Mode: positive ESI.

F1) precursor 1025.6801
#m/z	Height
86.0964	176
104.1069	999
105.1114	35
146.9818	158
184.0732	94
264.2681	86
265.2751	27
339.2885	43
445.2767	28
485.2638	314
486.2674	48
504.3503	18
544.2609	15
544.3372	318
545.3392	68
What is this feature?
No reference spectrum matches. No formula scored well. Small ions: 104.1069 C5H14NO+, 86.0964 C5H12N+. Often a marker: 104.1069 (choline); isomers are possible. Observed at 5.2 min.

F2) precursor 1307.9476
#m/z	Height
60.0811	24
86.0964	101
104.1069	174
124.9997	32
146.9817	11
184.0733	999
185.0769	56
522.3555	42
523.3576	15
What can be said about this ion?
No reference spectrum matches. No formula scored well. Small ions: 104.1069 C5H14NO+, 86.0964 C5H12N+. Often a marker: 104.1069 (choline); isomers are possible. Observed at 5.2 min.

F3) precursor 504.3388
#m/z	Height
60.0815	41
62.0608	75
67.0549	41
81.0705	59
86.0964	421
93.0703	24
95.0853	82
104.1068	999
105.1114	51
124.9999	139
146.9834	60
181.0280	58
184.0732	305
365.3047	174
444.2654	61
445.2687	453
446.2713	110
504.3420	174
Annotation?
Tentatively the lipid LPC O-16:0 (C24H52NO6P, [M+Na]+). Observed at 5.2 min.
Peak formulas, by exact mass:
504.3420 C24H52NNaO6P+ (precursor)
445.2687 C21H43NaO6P+ loss of C3H9N
146.9834 C4H4O4P+
104.1068 C5H14NO+
95.0853 C7H11+
86.0964 C5H12N+
81.0705 C6H9+
67.0549 C5H7+
62.0608 C2H8NO+
60.0815 C3H10N+

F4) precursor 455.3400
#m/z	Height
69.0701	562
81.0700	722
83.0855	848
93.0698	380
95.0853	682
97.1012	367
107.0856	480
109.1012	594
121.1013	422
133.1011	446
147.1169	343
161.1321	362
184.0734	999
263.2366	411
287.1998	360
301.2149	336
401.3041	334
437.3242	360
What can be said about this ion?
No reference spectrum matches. No formula scored well. Small ions: 161.1321 C12H17+, 147.1169 C11H15+, 133.1011 C10H13+, 121.1013 C9H13+, 109.1012 C8H13+, 107.0856 C8H11+, 97.1012 C7H13+, 95.0853 C7H11+, 93.0698 C7H9+, 83.0855 C6H11+, 81.0700 C6H9+, 69.0701 C5H9+. Observed at 5.2 min.

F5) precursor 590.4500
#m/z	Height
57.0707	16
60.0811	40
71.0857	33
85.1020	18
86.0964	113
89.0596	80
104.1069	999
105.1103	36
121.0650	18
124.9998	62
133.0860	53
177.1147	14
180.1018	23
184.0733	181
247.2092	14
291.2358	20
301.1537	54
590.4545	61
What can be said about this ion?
Tentatively the lipid LPC O-24:2 (C32H64NO6P, [M+H]+). Observed at 5.3 min.
Peak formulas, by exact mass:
590.4545 C32H65NO6P+ (precursor)
184.0733 C5H15NO4P+
124.9998 C2H6O4P+
104.1069 C5H14NO+
86.0964 C5H12N+
60.0811 C3H10N+

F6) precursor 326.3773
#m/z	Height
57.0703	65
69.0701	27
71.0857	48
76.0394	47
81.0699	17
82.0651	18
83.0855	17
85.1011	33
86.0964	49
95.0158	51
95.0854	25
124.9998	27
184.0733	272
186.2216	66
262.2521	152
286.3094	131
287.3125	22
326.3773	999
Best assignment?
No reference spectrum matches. No formula scored well. Small ions: 95.0854 C7H11+, 86.0964 C5H12N+, 85.1011 C6H13+, 83.0855 C6H11+, 82.0651 C5H8N+, 81.0699 C6H9+, 76.0394 C2H6NO2+, 71.0857 C5H11+, 69.0701 C5H9+, 57.0703 C4H9+. Observed at 5.2 min.

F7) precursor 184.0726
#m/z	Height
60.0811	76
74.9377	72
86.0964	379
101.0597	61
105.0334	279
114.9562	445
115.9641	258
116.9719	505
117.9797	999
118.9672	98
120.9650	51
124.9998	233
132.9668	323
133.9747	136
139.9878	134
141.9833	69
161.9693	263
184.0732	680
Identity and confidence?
Best ion formula, uncertain: C5H15NO4P+. Possibly formed in the source. Much of the strong signal is not assigned to this ion. Observed at 5.3 min.

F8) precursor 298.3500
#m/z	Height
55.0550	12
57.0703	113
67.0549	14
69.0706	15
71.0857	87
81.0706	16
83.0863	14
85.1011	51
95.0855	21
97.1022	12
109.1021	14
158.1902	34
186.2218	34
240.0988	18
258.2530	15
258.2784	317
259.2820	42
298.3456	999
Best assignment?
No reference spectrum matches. No formula scored well. Small ions: 95.0855 C7H11+, 85.1011 C6H13+, 81.0706 C6H9+, 71.0857 C5H11+, 57.0703 C4H9+. Observed at 5.1 min.

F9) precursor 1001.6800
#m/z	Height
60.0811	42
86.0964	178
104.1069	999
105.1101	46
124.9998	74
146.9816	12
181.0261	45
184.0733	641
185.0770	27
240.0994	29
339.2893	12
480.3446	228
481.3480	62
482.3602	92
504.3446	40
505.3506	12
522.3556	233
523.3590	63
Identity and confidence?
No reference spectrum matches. No formula scored well. Small ions: 104.1069 C5H14NO+, 86.0964 C5H12N+. Often a marker: 104.1069 (choline); isomers are possible. Observed at 5.2 min.

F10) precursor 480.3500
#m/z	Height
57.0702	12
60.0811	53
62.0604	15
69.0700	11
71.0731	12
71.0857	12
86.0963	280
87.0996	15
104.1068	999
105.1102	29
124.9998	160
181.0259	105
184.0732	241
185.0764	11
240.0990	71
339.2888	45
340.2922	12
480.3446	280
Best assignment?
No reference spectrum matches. No formula scored well. Small ions: 104.1068 C5H14NO+, 86.0963 C5H12N+, 60.0811 C3H10N+. Often a marker: 104.1068 (choline); isomers are possible. Observed at 5.2 min.

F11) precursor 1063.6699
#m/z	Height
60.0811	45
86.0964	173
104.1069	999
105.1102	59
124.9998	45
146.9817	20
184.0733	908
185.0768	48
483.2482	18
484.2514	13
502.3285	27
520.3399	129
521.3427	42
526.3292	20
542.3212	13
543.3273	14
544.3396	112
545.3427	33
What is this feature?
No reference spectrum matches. No formula scored well. Small ions: 104.1069 C5H14NO+, 86.0964 C5H12N+. Often a marker: 104.1069 (choline); isomers are possible. Observed at 5.0 min.

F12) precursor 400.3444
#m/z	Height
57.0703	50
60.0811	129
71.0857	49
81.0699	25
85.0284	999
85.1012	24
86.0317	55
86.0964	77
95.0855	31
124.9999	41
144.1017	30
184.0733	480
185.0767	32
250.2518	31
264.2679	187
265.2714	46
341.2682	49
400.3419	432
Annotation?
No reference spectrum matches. No formula scored well. Small ions: 86.0964 C5H12N+, 85.0284 C4H5O2+, 60.0811 C3H10N+. Often a marker: 85.0284 (the acylcarnitine marker); isomers are possible. Observed at 5.1 min.

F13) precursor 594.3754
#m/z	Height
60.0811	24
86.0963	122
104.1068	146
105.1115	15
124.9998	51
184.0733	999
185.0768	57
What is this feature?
Tentatively the lipid PC 21:1;O (C29H56NO9P, [M+H]+). Observed at 5.3 min.
Peak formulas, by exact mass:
184.0733 C5H15NO4P+
124.9998 C2H6O4P+
104.1068 C5H14NO+
86.0963 C5H12N+

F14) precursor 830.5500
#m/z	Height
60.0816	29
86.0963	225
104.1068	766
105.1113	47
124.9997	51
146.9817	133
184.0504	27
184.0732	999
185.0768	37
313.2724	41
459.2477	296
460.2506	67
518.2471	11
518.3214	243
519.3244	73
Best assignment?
Best ion formula, uncertain: C42H82NNaO11P+. Observed at 5.1 min.
Peak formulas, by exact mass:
313.2724 C19H37O3+
146.9817 C2H5NaO4P+
104.1068 C5H14NO+
86.0963 C5H12N+

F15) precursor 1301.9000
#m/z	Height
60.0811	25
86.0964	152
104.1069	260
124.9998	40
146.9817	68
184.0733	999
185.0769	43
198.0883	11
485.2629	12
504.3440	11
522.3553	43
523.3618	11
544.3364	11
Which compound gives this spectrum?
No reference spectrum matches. No formula scored well. Small ions: 104.1069 C5H14NO+, 86.0964 C5H12N+. Often a marker: 104.1069 (choline); isomers are possible. Observed at 5.2 min.

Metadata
Organism or sample type: Homo sapiens
Acquired on: Q Exactive
Preparation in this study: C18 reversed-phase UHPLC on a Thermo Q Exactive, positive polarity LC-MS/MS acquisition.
Material: blood plasma
Method: C18 RP-UHPLC, positive mode, Q Exactive
Data set: ONR HumanStudy
Tags: Sleep
